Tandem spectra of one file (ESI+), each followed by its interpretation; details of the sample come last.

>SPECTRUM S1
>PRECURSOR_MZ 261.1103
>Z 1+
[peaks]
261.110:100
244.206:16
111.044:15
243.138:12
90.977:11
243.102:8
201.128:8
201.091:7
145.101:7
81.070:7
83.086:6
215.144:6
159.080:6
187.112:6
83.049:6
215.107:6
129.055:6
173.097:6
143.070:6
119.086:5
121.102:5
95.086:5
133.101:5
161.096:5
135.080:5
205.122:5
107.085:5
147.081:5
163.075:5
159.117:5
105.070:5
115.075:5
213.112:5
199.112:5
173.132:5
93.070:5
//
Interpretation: By mass alone: 159.117 C12H15+, 133.101 C10H13+, 121.102 C9H13+, 119.086 C9H11+, 107.085 C8H11+, 105.070 C8H9+, 95.086 C7H11+, 93.070 C7H9+, 83.086 C6H11+, 81.070 C6H9+. No formula scored well. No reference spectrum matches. It comes off at 7.1 min.

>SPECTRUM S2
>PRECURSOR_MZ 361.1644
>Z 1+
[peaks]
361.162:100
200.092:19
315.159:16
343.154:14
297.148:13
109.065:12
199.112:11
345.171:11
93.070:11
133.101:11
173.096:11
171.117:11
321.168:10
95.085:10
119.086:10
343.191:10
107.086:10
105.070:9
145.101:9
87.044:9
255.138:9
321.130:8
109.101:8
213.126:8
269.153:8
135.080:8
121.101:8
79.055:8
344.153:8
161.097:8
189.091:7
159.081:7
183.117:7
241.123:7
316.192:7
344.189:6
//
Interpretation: By mass alone: 171.117 C13H15+, 133.101 C10H13+, 121.101 C9H13+, 119.086 C9H11+, 109.101 C8H13+, 107.086 C8H11+, 105.070 C8H9+, 95.085 C7H11+, 93.070 C7H9+, 87.044 C4H7O2+, 79.055 C6H7+. No formula scored well. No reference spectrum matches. It comes off at 7.0 min.

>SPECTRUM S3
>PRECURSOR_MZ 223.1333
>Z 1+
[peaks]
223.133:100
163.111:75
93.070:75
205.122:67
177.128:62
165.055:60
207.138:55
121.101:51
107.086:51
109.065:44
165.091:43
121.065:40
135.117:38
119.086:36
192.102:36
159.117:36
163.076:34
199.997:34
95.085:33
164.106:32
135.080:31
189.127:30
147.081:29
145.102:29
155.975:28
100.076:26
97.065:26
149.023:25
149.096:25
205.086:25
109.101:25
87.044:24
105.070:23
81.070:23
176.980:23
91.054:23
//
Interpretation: By mass alone: 159.117 C12H15+, 145.102 C11H13+, 121.101 C9H13+, 119.086 C9H11+, 107.086 C8H11+, 105.070 C8H9+, 95.085 C7H11+, 93.070 C7H9+, 91.054 C7H7+, 87.044 C4H7O2+, 81.070 C6H9+. Commonly read as 91.054 (benzyl or tropylium), though other structures fit. No formula scored well. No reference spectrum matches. It comes off at 7.1 min.

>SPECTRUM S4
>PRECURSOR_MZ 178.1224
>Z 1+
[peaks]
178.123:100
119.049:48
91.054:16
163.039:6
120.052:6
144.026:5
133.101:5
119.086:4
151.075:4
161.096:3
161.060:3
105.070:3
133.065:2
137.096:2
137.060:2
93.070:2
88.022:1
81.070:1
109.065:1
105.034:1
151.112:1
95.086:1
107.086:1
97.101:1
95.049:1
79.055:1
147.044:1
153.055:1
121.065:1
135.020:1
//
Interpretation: By mass alone: 133.101 C10H13+, 119.086 C9H11+, 105.070 C8H9+, 91.054 C7H7+. Commonly read as 91.054 (benzyl or tropylium), though other structures fit. No formula scored well. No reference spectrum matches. It comes off at 7.0 min.

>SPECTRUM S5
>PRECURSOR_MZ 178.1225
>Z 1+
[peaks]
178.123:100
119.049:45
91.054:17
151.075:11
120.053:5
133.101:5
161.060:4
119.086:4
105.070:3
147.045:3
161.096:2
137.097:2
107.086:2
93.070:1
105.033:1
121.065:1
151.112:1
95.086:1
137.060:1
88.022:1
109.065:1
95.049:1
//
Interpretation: By mass alone: 133.101 C10H13+, 119.086 C9H11+, 105.070 C8H9+, 91.054 C7H7+. Commonly read as 91.054 (benzyl or tropylium), though other structures fit. No formula scored well. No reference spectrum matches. It comes off at 7.1 min.

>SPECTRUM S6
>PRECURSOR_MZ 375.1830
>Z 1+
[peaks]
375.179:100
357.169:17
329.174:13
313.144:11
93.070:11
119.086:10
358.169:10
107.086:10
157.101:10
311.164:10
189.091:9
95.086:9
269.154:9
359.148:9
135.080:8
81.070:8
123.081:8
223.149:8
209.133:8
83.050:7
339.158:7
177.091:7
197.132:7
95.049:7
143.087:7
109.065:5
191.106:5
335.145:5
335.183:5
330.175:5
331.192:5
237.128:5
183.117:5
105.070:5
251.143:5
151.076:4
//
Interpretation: By mass alone: 157.101 C12H13+, 119.086 C9H11+, 107.086 C8H11+, 105.070 C8H9+, 95.086 C7H11+, 93.070 C7H9+, 81.070 C6H9+. No formula scored well. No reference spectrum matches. It comes off at 7.1 min.

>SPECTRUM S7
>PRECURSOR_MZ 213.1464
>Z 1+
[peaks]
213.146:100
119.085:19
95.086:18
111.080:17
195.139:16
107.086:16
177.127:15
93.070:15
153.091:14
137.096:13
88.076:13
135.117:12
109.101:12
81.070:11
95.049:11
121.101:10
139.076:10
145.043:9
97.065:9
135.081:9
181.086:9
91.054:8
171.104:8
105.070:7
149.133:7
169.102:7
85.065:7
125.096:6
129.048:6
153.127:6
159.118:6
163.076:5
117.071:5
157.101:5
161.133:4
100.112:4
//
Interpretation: No formula scored well. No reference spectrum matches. It comes off at 7.2 min.

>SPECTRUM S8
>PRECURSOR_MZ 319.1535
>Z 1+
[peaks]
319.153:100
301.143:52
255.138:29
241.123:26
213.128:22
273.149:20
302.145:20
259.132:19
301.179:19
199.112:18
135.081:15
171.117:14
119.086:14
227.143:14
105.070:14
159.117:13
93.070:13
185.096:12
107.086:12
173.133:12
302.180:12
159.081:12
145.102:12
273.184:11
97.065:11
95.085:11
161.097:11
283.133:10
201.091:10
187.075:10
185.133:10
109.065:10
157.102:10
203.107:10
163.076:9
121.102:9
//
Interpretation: By mass alone: 159.117 C12H15+, 157.102 C12H13+, 145.102 C11H13+, 121.102 C9H13+, 119.086 C9H11+, 107.086 C8H11+, 105.070 C8H9+, 95.085 C7H11+, 93.070 C7H9+. No formula scored well. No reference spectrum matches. It comes off at 7.0 min.

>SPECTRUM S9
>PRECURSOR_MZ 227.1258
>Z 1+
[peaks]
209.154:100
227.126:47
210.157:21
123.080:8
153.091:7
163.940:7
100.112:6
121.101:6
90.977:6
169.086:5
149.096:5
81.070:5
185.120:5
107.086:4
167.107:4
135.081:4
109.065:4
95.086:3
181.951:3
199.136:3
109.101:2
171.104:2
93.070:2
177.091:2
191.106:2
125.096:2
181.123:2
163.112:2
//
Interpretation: By mass alone: 121.101 C9H13+. No formula scored well. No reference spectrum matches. It comes off at 7.1 min.

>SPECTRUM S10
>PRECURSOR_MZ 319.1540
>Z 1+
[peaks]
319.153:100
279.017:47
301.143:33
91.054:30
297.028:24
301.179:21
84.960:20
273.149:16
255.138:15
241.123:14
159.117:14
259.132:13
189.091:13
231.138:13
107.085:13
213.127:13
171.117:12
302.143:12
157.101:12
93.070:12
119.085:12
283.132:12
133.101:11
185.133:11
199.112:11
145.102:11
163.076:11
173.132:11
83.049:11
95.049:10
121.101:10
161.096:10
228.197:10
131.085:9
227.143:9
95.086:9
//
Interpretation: By mass alone: 171.117 C13H15+, 159.117 C12H15+, 145.102 C11H13+, 121.101 C9H13+, 107.085 C8H11+, 95.086 C7H11+, 93.070 C7H9+, 91.054 C7H7+. Commonly read as 91.054 (benzyl or tropylium), though other structures fit. No formula scored well. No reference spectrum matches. It comes off at 6.9 min.

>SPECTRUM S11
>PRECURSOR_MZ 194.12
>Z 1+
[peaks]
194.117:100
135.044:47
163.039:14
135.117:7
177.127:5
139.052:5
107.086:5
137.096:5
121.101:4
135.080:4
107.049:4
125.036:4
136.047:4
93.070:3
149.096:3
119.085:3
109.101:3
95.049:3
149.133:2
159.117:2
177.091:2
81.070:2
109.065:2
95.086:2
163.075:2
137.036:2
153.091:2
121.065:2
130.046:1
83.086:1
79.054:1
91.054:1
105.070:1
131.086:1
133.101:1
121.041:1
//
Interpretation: No formula scored well. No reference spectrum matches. It comes off at 7.1 min.

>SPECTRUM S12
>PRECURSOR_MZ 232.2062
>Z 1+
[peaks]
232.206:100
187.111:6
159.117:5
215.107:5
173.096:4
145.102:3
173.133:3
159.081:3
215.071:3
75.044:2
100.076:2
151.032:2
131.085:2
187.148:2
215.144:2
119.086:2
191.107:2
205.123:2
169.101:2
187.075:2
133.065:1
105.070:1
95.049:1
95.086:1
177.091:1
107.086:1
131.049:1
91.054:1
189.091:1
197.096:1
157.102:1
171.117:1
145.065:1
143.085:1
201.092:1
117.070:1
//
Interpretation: By mass alone: 159.117 C12H15+, 145.102 C11H13+, 119.086 C9H11+, 117.070 C9H9+, 107.086 C8H11+, 105.070 C8H9+, 95.086 C7H11+, 91.054 C7H7+. Commonly read as 91.054 (benzyl or tropylium), though other structures fit. No formula scored well. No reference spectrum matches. It comes off at 7.1 min.

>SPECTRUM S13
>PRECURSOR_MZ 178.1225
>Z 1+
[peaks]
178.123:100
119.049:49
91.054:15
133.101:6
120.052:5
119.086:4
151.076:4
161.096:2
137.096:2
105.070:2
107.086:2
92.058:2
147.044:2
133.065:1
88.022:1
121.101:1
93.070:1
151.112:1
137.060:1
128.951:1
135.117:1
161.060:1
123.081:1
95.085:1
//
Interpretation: By mass alone: 133.101 C10H13+, 119.086 C9H11+, 91.054 C7H7+. Commonly read as 91.054 (benzyl or tropylium), though other structures fit. No formula scored well. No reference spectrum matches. It comes off at 7.2 min.

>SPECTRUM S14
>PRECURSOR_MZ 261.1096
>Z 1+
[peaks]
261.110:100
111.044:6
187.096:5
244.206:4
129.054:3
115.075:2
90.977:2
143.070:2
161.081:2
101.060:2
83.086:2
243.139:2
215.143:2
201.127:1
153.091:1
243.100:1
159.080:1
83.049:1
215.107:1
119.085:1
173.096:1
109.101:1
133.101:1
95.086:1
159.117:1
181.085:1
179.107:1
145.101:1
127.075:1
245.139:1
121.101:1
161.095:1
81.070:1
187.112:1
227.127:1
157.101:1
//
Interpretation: By mass alone: 159.117 C12H15+, 145.101 C11H13+, 133.101 C10H13+, 95.086 C7H11+, 83.086 C6H11+, 81.070 C6H9+. No formula scored well. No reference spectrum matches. It comes off at 7.2 min.

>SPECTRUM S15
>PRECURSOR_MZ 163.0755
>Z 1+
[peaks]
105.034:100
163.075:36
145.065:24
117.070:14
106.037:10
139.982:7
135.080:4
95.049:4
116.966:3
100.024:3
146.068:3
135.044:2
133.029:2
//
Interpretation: By mass alone: 117.070 C9H9+. No formula scored well. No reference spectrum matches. It comes off at 7.2 min.

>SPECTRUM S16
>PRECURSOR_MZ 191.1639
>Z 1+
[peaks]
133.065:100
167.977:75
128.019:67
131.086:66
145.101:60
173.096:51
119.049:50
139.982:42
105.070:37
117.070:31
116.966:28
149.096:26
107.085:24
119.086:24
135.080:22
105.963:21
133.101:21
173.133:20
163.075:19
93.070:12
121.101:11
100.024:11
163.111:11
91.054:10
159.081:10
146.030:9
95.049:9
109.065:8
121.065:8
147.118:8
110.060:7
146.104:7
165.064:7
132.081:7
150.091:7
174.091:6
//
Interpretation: No formula scored well. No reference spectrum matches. It comes off at 7.0 min.

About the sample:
Source given for the study: environmental samples
MS platform: Q Exactive
Preparation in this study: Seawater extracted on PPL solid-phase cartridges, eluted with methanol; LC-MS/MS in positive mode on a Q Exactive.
Sample metadata: method: positive mode; material: seawater dissolved organic matter; extract: PPL solid-phase extraction
Dataset: Marine DOM Hawaii K-Bay Survey
